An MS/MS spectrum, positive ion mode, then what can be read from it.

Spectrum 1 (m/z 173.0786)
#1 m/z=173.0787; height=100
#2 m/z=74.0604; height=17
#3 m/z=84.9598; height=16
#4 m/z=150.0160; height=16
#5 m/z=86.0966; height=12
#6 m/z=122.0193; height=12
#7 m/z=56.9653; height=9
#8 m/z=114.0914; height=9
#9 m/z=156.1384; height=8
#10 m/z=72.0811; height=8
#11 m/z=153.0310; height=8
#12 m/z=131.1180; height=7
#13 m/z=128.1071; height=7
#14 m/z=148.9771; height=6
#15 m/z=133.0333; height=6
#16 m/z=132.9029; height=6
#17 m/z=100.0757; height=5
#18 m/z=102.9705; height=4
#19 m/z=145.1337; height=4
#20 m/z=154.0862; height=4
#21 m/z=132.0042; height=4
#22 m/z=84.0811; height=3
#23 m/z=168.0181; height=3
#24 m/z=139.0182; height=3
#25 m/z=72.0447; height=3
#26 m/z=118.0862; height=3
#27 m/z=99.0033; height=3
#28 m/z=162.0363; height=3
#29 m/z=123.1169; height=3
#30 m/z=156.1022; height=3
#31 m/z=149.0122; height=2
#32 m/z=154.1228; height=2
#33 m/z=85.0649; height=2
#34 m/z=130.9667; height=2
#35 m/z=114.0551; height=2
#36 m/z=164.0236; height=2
By mass alone: 114.0551 C5H8NO2+. Retention 39 s.

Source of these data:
Organism: Homo sapiens
Instrument: Q Exactive
Study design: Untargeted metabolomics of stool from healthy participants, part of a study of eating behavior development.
Material: stool
Clinical group: healthy
Method: C18 RP-UHPLC, Q Exactive, positive mode
Extract: ethanol-water (9:1)
Title: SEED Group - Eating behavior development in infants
